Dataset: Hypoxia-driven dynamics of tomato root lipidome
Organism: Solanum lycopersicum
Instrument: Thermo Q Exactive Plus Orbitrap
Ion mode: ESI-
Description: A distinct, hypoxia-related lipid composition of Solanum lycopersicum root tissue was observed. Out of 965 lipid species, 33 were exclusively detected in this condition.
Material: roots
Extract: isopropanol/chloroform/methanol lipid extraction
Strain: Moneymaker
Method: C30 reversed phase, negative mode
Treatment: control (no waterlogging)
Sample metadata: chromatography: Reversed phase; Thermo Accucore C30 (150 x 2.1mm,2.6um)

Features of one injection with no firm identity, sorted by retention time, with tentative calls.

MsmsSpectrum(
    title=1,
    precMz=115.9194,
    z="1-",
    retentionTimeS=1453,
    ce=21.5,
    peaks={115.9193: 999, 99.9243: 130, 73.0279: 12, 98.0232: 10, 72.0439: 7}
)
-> Likely inorganic or metal-containing ion.

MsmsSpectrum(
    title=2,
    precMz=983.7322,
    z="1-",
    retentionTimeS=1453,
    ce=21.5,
    peaks={983.7322: (999, "C56H104O11P- (precursor)"), 255.2328: (451, "C16H31O2-"), 279.2330: (385, "C18H31O2-"), 391.2264: (55, "C19H36O6P-"), 727.4900: 16, 255.2052: 16, 721.5021: 15}
)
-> C56H104O11P-; most likely C56H105O11P as [M-H]-. No structure assigned.
Possible structures for C56H105O11P [M-H]- (probability): CCCCCC=CCC=CCCCCCCCC(=O)OC(COC(=O)CCCCCCCCCCCCCCC)COP(=O)(O)OCC(CO)OC(=O)CCCCCCCCCCCCCCC, p=0.11 | CCCCCC=CCC=CCCCCCCCC(=O)OCC(COP(=O)(O)OCC(CO)OC(=O)CCCCCCCCCCCCCCC)OC(=O)CCCCCCCCCCCCCCC, p=0.09 | CCCCCC=CCC=CCCCCCCCC(=O)OC(COC(=O)CCCCCCCCCCCCCCC)COP(=O)(O)OCC(O)COC(=O)CCCCCCCCCCCCCCC (in silico), p=0.07 | CCCCCC=CCC=CCCCCCCCC(=O)OC(COC(=O)CCCCCCCCCCCCC)COP(=O)(O)OCC(CO)OC(=O)CCCCCCCCCCCCCCCCC, p=0.03 | something else, p=0.70

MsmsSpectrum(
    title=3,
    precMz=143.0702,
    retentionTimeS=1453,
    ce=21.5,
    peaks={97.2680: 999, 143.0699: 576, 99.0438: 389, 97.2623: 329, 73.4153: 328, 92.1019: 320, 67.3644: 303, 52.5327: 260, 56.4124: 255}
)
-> Likely inorganic or metal-containing ion. This scan alone may not settle the call. The spectrum may be mixed.

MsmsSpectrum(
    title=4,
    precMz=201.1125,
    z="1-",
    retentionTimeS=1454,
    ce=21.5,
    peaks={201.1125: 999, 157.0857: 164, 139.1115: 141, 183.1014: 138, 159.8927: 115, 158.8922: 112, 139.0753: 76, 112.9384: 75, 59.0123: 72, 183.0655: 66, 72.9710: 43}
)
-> C10H17O4-; most likely C10H18O4 as [M-H]-. No structure assigned. The spectrum may be mixed.

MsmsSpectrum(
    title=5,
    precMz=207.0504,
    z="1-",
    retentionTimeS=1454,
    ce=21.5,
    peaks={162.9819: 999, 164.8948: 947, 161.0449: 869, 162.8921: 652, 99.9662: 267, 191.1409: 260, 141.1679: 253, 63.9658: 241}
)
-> Likely inorganic or metal-containing ion. The spectrum may be mixed.

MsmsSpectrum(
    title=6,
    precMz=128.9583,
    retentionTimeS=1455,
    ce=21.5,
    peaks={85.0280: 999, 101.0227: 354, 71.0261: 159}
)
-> Likely inorganic or metal-containing ion. This scan alone may not settle the call. The spectrum may be mixed.

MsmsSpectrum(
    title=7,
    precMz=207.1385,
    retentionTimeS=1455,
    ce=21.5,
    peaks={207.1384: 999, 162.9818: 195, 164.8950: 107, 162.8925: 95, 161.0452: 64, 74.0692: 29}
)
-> Best ion formula, uncertain: C13H19O2-. Possibly formed in the source. The spectrum may be mixed.

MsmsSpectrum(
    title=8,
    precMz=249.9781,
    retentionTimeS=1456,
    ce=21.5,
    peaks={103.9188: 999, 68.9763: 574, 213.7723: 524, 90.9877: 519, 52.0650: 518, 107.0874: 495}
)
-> Likely inorganic or metal-containing ion. The spectrum may be mixed.

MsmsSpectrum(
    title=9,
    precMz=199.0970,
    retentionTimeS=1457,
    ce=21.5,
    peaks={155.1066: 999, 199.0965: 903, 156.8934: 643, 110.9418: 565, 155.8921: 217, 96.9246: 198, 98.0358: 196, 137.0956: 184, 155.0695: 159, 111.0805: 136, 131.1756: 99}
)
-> Precursor loses CO2 to 155.1066. The spectrum may be mixed.

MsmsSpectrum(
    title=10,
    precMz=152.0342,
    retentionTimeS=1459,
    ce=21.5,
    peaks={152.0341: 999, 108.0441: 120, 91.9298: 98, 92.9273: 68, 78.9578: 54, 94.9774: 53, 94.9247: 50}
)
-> Likely inorganic or metal-containing ion. This scan alone may not settle the call.

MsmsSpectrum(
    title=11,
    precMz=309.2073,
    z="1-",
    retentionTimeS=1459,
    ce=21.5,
    peaks={309.2072: (999, "C18H29O4- (precursor)"), 291.1972: (829, "C18H27O3- (loss of H2O)"), 265.2169: (420, "C17H29O2- (loss of CO2)"), 219.2642: 340, 209.1180: (200, "C12H17O3- (loss of C6H12O)"), 209.1551: (192, "C13H21O2- (loss of C5H8O2)"), 153.0488: 165, 252.7442: 152, 255.1311: 143, 99.0074: 140, 171.1008: 138}
)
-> Best ion formula, uncertain: C18H29O4-.

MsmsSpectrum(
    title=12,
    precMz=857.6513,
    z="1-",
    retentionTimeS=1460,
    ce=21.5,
    peaks={255.2326: (999, "C16H31O2-"), 737.5178: 203, 69.9338: 179, 335.1256: 172}
)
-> Best ion formula, uncertain: C52H89O9-.
Possible structures for C51H88O7 [M+HCOO]- (probability): 16:0-Glc-Stigmasterol, CCCCCCCCCCCCCCCC(=O)OCC1OC(OC2CCC3(C)C(=CCC4C3CCC3(C)C(C(C)C=CC(CC)C(C)C)CCC43)C2)C(O)C(O)C1O, p=0.28 | something else, p=0.72

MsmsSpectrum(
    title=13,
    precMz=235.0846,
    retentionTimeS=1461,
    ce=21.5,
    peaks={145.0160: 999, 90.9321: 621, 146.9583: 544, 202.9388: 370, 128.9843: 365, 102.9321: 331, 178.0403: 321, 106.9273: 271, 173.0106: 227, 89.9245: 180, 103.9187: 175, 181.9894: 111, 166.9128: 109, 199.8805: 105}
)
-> Likely inorganic or metal-containing ion. This scan alone may not settle the call.

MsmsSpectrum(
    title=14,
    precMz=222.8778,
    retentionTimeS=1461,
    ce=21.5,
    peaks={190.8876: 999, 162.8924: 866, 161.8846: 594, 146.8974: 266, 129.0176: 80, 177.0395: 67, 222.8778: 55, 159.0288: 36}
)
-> Likely inorganic or metal-containing ion.

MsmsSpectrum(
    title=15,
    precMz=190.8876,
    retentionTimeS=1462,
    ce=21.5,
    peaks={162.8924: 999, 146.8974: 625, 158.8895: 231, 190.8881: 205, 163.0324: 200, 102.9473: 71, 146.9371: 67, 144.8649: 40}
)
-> Likely inorganic or metal-containing ion.

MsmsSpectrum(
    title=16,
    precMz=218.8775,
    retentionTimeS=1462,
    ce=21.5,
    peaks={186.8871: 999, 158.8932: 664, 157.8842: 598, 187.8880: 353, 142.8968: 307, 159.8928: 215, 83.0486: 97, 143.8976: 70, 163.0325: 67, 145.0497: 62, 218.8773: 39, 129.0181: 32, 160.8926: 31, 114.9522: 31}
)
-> Likely inorganic or metal-containing ion.

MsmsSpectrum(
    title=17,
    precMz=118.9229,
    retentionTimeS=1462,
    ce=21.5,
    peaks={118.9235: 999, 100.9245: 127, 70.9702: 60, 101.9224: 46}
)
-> Likely inorganic or metal-containing ion. The spectrum may be mixed.

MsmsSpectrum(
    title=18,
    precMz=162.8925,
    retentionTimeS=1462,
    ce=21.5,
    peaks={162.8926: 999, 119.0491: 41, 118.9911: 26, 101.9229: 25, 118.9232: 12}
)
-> Likely inorganic or metal-containing ion. This scan alone may not settle the call.

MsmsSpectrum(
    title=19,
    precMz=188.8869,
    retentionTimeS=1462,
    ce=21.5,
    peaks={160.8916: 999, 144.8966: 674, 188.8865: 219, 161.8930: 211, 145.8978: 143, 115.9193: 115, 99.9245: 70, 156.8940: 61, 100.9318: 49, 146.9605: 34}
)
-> Likely inorganic or metal-containing ion.
